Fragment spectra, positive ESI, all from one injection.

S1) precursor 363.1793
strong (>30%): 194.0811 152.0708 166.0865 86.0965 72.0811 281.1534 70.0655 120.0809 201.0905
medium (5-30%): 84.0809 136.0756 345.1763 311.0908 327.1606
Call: Small ions: 120.0809 C8H10N+, 86.0965 C5H12N+, 84.0809 C5H10N+, 72.0811 C4H10N+, 70.0655 C4H8N+. No formula scored well. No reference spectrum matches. Observed at 142 s.

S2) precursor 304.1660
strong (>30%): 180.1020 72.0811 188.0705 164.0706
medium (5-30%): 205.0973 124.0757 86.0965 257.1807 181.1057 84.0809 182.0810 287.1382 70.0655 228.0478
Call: C16H22N3O3+; most likely C16H18N2O3 as [M+NH4]+. No structure assigned. Confidence 0.72. Observed at 144 s.
Assigned peaks: 70.0655 = C4H8N+; 72.0811 = C4H10N+; 84.0809 = C5H10N+; 86.0965 = C5H12N+; 124.0757 = C7H10NO+; 164.0706 = C9H10NO2+; 180.1020 = C10H14NO2+; 182.0810 = C9H12NO3+; 188.0705 = C11H10NO2+; 205.0973 = C11H13N2O2+ (loss of C5H9NO); 287.1382 = C16H19N2O3+ (loss of NH3)

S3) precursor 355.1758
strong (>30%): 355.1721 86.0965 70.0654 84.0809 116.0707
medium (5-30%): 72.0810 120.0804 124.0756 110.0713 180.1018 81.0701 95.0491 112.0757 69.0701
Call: Small ions: 120.0804 C8H10N+, 116.0707 C5H10NO2+, 86.0965 C5H12N+, 84.0809 C5H10N+, 81.0701 C6H9+, 72.0810 C4H10N+, 70.0654 C4H8N+, 69.0701 C5H9+. Formula candidates: C19H23N4O3+ (score 0.25, explains 97%). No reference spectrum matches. Observed at 147 s.

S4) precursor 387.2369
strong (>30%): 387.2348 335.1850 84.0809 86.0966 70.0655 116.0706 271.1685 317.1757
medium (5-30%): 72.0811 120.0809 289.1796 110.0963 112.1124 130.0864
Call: Small ions: 120.0809 C8H10N+, 116.0706 C5H10NO2+, 112.1124 C7H14N+, 110.0963 C7H12N+, 86.0966 C5H12N+, 84.0809 C5H10N+, 72.0811 C4H10N+, 70.0655 C4H8N+. No formula scored well. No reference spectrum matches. Observed at 147 s.

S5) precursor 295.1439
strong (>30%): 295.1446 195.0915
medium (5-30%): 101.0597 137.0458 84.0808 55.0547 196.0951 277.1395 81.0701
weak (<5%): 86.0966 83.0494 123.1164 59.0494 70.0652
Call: Formula candidates: C18H19N2O2+ (score 0.59, explains 77%). The first would be C18H18N2O2 as [M+H]+. Under C18H19N2O2+: assigned ions: 195.0915 C13H11N2+, 101.0597 C5H9O2+, 86.0966 C5H12N+, 84.0808 C5H10N+, 83.0494 C5H7O+, 81.0701 C6H9+, 70.0652 C4H8N+, 59.0494 C3H7O+, 55.0547 C4H7+. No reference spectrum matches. Observed at 149 s.

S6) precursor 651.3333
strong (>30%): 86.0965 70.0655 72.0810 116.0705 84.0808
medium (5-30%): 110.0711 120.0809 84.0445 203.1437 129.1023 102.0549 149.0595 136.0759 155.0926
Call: Small ions: 136.0759 C8H10NO+, 120.0809 C8H10N+, 116.0705 C5H10NO2+, 102.0549 C4H8NO2+, 86.0965 C5H12N+, 84.0808 C5H10N+, 84.0445 C4H6NO+, 72.0810 C4H10N+, 70.0655 C4H8N+. No formula scored well. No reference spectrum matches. Observed at 150 s.

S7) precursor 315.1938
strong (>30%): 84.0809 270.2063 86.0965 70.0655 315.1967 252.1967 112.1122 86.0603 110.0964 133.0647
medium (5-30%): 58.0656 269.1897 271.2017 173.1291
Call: Losses from the precursor: CH2O2 to 269.1897. Small ions: 112.1122 C7H14N+, 110.0964 C7H12N+, 86.0965 C5H12N+, 86.0603 C4H8NO+, 84.0809 C5H10N+, 70.0655 C4H8N+, 58.0656 C3H8N+. No formula scored well. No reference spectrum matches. Observed at 157 s.

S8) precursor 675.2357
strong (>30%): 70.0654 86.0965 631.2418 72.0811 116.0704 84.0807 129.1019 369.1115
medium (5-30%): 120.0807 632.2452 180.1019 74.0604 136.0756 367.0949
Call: Small ions: 120.0807 C8H10N+, 116.0704 C5H10NO2+, 86.0965 C5H12N+, 84.0807 C5H10N+, 74.0604 C3H8NO+, 72.0811 C4H10N+, 70.0654 C4H8N+. Formula candidates: C27H39N4O16+ (score 0.11, explains 93%). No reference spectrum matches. Observed at 159 s.

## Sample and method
Species: Mus musculus
Instrument: Q Exactive
Preparation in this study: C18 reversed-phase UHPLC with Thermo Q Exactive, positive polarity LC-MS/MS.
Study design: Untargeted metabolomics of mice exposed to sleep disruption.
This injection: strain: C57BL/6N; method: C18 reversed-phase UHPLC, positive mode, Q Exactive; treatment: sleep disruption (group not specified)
Dataset: ONR MouseStudy
